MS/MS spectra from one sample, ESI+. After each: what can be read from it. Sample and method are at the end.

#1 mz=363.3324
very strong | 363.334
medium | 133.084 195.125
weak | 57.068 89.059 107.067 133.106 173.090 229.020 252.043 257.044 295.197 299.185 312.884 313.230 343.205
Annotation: Composition C21H44N2NaO+; not identified further. This ion alone may not settle the call. Retention 1035 s.

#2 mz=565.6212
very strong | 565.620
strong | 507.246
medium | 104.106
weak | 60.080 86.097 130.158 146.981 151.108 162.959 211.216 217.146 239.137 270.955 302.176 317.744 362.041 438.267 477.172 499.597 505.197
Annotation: Unassigned. Retention 1036 s.

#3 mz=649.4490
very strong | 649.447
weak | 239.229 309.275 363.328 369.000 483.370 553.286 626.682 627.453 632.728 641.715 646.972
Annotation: Composition C32H66NaO11+; not identified further. This ion alone may not settle the call. Retention 1038 s.

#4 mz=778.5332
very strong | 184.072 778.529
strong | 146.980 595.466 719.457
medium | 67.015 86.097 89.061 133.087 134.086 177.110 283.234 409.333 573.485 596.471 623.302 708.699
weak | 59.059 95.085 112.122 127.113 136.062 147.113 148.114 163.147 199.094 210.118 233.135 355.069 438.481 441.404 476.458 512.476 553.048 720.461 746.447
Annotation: Tentative composition C42H78NNaO8P+. Class: Glycerophospholipids. Retention 1039 s.
Peak formulas, by exact mass: 67.015: C2H4NaO+ | 86.097: C5H12N+ | 95.085: C7H11+ | 163.147: C12H19+ | 199.094: C8H16NaO4+ | 409.333: C28H43NO+• | 512.476: C33H63NNaO+ | 719.457: C39H69NaO8P+ | 778.529: C42H78NNaO8P+ (precursor)

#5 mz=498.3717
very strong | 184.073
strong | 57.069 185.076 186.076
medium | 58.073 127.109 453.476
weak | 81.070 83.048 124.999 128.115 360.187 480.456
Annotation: No confident match or formula. Retention 1042 s.

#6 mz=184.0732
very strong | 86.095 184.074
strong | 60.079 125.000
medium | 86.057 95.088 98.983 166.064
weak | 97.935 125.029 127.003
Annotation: Tentative composition C5H15NO4P+. The call may need more than this one scan. Retention 1043 s.
Peak formulas, by exact mass: 86.095: C5H12N+ | 98.983: H4O4P+ | 125.000: C2H6O4P+ | 184.074: C5H15NO4P+ (precursor)

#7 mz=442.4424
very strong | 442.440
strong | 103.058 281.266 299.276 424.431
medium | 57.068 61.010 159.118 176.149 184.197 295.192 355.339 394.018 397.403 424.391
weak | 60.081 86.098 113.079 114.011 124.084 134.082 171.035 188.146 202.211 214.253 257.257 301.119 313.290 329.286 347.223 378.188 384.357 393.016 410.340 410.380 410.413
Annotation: Losses from the precursor: H2O to 424.431. Retention 1044 s.

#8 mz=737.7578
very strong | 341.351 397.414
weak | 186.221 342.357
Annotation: Tentative composition C46H97N4O2+. This scan alone may not settle the call. Retention 1052 s.
Peak formulas, by exact mass: 186.221: C12H28N+ | 341.351: C21H45N2O+ | 397.414: C25H53N2O+
Ranked candidates for C23H48N2O [2M+H]+: 1-decyl-3-dodecylurea, CCCCCCCCCCCCNC(=O)NCCCCCCCCCC (0.30) | something else (0.70)

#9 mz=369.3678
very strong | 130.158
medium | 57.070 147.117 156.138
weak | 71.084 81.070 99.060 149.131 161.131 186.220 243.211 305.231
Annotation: Unassigned. Retention 1054 s.

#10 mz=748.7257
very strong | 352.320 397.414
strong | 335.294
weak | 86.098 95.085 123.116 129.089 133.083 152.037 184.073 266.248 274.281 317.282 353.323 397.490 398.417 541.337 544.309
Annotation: Formula candidates: C47H94N3O3+, score 0.43. Retention 1055 s.

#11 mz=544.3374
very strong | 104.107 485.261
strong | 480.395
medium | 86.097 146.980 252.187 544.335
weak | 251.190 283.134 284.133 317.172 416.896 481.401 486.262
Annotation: Ion C26H52NNaO7P+, likely [M+Na]+ of C26H52NO7P; structure open. Class: Glycerophospholipids. Retention 1064 s.
Peak formulas, by exact mass: 86.097: C5H12N+ | 104.107: C5H14NO+ | 146.980: C2H5NaO4P+ | 485.261: C23H43NaO7P+ | 544.335: C26H52NNaO7P+ (precursor)

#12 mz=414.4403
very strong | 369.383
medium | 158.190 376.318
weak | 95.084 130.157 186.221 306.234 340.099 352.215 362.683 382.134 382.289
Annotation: Formula candidates: C25H56N3O+, score 0.10. Losses from the precursor: C2H7N to 369.383. Retention 1068 s.

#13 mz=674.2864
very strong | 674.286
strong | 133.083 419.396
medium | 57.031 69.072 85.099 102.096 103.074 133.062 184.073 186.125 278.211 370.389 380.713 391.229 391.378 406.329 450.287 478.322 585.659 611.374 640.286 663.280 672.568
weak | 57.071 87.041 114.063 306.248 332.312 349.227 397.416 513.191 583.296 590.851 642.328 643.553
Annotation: Unknown. Retention 1070 s.

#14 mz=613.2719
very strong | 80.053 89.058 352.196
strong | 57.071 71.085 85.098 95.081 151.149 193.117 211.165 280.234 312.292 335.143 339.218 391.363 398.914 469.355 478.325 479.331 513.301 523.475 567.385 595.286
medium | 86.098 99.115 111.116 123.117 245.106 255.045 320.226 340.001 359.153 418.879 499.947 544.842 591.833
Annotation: No confident match or formula. Retention 1071 s.

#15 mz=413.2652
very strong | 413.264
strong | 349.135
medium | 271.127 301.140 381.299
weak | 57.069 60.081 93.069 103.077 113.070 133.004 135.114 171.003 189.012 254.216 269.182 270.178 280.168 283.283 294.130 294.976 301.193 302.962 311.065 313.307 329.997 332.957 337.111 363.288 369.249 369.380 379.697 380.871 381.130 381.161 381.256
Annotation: Tentative composition C24H38NaO4+. Retention 1082 s.

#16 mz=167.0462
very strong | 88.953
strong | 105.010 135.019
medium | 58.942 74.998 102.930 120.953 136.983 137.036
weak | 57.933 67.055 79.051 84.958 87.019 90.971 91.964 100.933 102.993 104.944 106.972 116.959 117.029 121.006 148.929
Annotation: Losses from the precursor: CH2O to 137.036, CH4O to 135.019. Retention 1088 s.

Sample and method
Species: Mus musculus
Instrument: 6545 Q-TOF LC/MS
Treatment: no ARDS, untreated
Material: bronchoalveolar lavage fluid
Latitude and longitude as deposited: 40.00 N, 83.02 W
Extract: chloroform-methanol-water (1:3:1)
Health: healthy
Data set: Untargeted metabolomics of mice BALF (treatment of ARDS with EVs) (POS mode 1E4 1E3)
Tags: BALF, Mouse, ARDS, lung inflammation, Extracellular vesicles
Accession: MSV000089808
